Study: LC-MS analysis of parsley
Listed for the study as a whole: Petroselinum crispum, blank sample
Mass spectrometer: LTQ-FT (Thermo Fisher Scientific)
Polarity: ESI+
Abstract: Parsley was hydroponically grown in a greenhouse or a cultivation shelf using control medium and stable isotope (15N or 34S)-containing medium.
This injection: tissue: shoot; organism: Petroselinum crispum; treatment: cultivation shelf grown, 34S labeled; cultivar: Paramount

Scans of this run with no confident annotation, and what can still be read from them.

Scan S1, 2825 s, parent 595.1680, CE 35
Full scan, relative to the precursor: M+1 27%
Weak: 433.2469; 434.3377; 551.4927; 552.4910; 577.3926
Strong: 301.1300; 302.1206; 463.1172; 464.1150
Best ion formula, uncertain: C27H31O15+. This scan alone may not settle the call.

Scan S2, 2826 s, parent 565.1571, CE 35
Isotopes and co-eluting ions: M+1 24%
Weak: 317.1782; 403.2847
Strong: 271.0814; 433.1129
Best ion formula, uncertain: C26H29O14+. This scan alone may not settle the call. (p = 0.83).
Possible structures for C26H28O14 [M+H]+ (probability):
  CC(=O)OCC1OC(OC2=CC(=O)c3c(O)c(C)c(C)c(O)c3C2=O)C(OC(C)=O)C(OC(C)=O)C1OC(C)=O (13%)
  not listed (87%)

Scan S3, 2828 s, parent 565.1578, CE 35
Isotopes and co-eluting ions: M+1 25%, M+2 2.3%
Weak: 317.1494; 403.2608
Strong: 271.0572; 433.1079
Best ion formula, uncertain: C26H29O14+. This scan alone may not settle the call. Some main peaks are unassigned, so the spectrum may be mixed.

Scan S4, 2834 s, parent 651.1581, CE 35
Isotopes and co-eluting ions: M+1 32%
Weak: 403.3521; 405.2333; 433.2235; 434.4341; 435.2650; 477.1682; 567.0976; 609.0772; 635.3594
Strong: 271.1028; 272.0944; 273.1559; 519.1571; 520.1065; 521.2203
Best ion formula, uncertain: C29H31O17+. This scan alone may not settle the call. Some main peaks are unassigned, so the spectrum may be mixed.

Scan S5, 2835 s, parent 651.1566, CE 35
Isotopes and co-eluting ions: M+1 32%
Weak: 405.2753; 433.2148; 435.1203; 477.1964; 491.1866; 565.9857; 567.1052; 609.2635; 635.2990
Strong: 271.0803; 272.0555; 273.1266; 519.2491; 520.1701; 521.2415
Best ion formula, uncertain: C29H31O17+. This scan alone may not settle the call. Some main peaks are unassigned, so the spectrum may be mixed.

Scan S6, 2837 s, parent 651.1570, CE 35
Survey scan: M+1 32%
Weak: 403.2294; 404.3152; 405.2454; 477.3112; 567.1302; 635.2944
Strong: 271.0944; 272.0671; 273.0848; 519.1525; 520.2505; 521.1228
Best ion formula, uncertain: C29H31O17+. This scan alone may not settle the call. Some main peaks are unassigned, so the spectrum may be mixed.

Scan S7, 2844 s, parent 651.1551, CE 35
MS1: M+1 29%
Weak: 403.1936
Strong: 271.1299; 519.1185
Best ion formula, uncertain: C29H31O17+. This scan alone may not settle the call.

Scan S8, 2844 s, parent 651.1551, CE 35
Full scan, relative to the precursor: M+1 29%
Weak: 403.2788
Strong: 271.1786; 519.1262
Best ion formula, uncertain: C29H31O17+. This scan alone may not settle the call.

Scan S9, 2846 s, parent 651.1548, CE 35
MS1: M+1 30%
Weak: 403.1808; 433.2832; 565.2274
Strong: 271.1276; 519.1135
Mass differences fit C5H8O4 to 519.1135. Best ion formula, uncertain: C29H31O17+. This scan alone may not settle the call. (p = 0.70)

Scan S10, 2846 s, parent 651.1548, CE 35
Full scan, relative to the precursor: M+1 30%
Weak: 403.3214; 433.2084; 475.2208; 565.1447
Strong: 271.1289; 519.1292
Best ion formula, uncertain: C29H31O17+. This scan alone may not settle the call. (p = 0.70)

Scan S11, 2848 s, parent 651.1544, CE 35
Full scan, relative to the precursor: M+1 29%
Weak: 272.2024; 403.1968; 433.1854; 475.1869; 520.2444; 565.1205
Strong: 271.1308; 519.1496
Best ion formula, uncertain: C29H31O17+. This scan alone may not settle the call.

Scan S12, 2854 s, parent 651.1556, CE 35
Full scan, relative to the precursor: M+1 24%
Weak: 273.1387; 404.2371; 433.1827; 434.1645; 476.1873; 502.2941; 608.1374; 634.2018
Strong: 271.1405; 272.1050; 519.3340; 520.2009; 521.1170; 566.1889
Best ion formula, uncertain: C29H35Cl2N6O3S2+. What was isolated is the M+2 isotope of that ion. (p = 0.64)

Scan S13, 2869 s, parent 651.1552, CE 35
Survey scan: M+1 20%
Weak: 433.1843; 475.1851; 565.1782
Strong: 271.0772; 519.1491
Best ion formula, uncertain: C29H31O17+. This scan alone may not settle the call.

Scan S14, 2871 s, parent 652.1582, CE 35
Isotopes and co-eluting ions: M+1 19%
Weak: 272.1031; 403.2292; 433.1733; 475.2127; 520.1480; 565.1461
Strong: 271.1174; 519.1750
Best ion formula, uncertain: C29H31O17+. What was isolated is the M+1 isotope of that ion. (p = 0.82)

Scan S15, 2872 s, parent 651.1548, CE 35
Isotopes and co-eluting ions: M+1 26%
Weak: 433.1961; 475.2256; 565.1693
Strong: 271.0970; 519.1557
Best ion formula, uncertain: C29H31O17+. This scan alone may not settle the call. (p = 0.83).
Possible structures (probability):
  Apigenin 7-O-(6''-malonyl-apiosyl-glucoside), O=C(O)CC(=O)OCC1OC(OCC2OC(Oc3cc(O)c4c(=O)cc(-c5ccc(O)cc5)oc4c3)C(O)C(O)C2O)C(O)C1O as [M+H]+ (13%)
  O=C(O)CC(=O)OCC1OC(Oc2cc3c(O)cc(O)cc3[o+]c2-c2ccc(O)cc2)C(OC2OCC(O)C(O)C2O)C(O)C1O as [M]+ (5%)
  Malonylapiin, O=C(O)CC(=O)OCC1OC(Oc2cc(O)c3c(=O)cc(-c4ccc(O)cc4)oc3c2)C(OC2OCC(O)(CO)C2O)C(O)C1O as [M+H]+ (5%)
  not listed (77%)
